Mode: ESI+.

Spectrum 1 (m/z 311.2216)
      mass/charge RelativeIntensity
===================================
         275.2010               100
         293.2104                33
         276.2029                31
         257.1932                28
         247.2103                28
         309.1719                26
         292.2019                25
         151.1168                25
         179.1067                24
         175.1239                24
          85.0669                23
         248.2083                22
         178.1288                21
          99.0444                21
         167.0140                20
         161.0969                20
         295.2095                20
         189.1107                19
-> Likely formula C18H30O4 ([M+H]+, ion C18H31O4+). Some main peaks are unassigned, so the spectrum may be mixed. Elutes at 5.0 min.

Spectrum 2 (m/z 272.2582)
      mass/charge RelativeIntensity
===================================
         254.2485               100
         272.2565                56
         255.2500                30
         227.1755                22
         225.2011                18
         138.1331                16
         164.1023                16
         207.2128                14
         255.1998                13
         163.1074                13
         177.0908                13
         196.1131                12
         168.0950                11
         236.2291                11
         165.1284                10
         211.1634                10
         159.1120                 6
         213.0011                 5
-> Ion formula C16H34NO2+; adduct and structure open. Elutes at 5.0 min.

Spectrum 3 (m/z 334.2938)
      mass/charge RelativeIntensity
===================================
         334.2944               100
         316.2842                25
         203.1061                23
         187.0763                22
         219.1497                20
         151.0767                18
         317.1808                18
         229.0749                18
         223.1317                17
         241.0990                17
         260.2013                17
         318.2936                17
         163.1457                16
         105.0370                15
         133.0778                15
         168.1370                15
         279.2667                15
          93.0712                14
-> Tentative composition C18H40NO4+. Some main peaks are unassigned, so the spectrum may be mixed. Elutes at 5.0 min.

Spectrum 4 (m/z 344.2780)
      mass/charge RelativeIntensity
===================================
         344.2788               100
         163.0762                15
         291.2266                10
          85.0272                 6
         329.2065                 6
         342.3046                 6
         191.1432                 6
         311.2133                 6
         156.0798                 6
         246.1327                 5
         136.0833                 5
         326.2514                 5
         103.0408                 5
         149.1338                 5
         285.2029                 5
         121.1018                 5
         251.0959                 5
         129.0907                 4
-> Tentative composition C19H38NO4+. This scan alone may not settle the call. Elutes at 5.1 min.

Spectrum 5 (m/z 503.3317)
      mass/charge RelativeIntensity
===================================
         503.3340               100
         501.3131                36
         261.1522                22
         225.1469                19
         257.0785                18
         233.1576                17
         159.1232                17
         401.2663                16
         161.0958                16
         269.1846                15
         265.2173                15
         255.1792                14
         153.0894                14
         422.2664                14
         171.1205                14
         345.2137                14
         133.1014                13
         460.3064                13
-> Tentative composition C28H48NaO6+. This scan alone may not settle the call. Elutes at 5.1 min.

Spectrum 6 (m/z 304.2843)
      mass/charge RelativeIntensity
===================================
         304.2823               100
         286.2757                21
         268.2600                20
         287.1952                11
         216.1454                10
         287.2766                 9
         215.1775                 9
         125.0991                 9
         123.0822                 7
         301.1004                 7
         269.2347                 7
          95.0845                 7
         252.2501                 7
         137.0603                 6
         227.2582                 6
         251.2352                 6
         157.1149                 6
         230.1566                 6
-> Ion formula C17H38NO3+; adduct and structure open. Elutes at 5.1 min.

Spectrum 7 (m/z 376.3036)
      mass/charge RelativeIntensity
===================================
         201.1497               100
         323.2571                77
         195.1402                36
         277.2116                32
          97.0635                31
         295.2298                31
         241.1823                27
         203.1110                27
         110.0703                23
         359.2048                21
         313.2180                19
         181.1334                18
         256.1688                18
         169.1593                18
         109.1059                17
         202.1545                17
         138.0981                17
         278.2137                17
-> Tentative composition C20H42NO5+. This scan alone may not settle the call. Some main peaks are unassigned, so the spectrum may be mixed. Elutes at 5.1 min.

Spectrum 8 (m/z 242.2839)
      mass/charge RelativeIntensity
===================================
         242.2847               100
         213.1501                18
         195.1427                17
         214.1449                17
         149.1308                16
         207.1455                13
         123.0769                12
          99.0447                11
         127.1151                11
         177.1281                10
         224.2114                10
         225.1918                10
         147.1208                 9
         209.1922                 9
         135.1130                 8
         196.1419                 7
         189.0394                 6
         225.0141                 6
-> Tentative composition C16H36N+. Elutes at 5.1 min.

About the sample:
Organism or sample type: Homo sapiens
MS platform: maXis
Study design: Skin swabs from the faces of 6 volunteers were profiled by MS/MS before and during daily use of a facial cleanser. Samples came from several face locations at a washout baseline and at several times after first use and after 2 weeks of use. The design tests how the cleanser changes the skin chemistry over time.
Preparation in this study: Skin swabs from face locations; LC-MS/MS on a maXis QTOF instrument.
Run details: time: day 1, 4 hours after first use; material: facial skin swab; treatment: Colgate facial cleanser
Study: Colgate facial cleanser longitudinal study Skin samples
Tags: Facial cleanser, skin, temporal
Accession: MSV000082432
